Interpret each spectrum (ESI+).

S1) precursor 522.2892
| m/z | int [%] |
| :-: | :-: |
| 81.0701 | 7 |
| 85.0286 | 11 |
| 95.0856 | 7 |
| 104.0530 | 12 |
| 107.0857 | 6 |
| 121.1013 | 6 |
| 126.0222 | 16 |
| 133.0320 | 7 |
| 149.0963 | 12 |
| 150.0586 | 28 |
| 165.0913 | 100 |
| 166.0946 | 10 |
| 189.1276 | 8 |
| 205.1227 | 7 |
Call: Ion C28H44NO6S+, likely [M+H]+ of C28H43NO6S; structure open. Estimated probability 0.88. Elutes at 283 s.
Structure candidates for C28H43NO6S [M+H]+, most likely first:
- CC(=CCCC1(C)CCc2c(C)c(O)c(C)c(C)c2O1)CCC=C(C)CCC(=O)NCCS(=O)(=O)O (in silico), p=0.19
- something else, p=0.81
Fragment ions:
- 81.0701 C6H9+
- 85.0286 C4H5O2+
- 95.0856 C7H11+
- 104.0530 C4H10NS+
- 107.0857 C8H11+
- 126.0222 C2H8NO3S+
- 133.0320 C5H9O2S+
- 149.0963 C10H13O+
- 150.0586 C5H12NO2S+
- 165.0913 C10H13O2+
- 189.1276 C13H17O+
- 205.1227 C13H17O2+

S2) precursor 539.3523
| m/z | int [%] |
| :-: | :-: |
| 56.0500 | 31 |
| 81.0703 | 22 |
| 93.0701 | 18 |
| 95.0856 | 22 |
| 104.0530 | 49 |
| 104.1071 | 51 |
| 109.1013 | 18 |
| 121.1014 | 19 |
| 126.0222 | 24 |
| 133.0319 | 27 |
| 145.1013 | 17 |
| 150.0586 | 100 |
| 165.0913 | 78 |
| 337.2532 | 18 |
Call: Best ion formula, uncertain: C29H51N2O5S+. Estimated probability 0.80. Elutes at 285 s.
Fragment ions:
- 56.0500 C3H6N+
- 81.0703 C6H9+
- 93.0701 C7H9+
- 95.0856 C7H11+
- 104.0530 C4H10NS+
- 104.1071 C5H14NO+
- 109.1013 C8H13+
- 126.0222 C2H8NO3S+
- 133.0319 C5H9O2S+
- 145.1013 C11H13+
- 150.0586 C5H12NO2S+
- 165.0913 C10H13O2+
- 337.2532 C16H37N2O3S+

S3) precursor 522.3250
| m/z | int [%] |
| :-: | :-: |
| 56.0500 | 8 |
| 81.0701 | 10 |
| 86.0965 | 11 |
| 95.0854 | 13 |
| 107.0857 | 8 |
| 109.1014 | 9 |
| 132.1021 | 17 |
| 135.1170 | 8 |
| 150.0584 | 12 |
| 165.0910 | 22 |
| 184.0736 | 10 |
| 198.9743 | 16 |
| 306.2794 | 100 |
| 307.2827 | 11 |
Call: Best ion formula, uncertain: C29H48NO5S+. Another ion of the same compound would help confirm this. Estimated probability 0.78. Elutes at 286 s.
Fragment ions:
- 56.0500 C3H6N+
- 81.0701 C6H9+
- 86.0965 C5H12N+
- 95.0854 C7H11+
- 107.0857 C8H11+
- 109.1014 C8H13+
- 132.1021 C6H14NO2+
- 150.0584 C5H12NO2S+
- 165.0910 C10H13O2+
- 306.2794 C20H36NO+

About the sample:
Source: Mus musculus
Mass spectrometer: Q Exactive
Method: C18 positive mode DDA Q Exactive
Material: feces
Data set: Maternal Infant Mouse Antibiotics
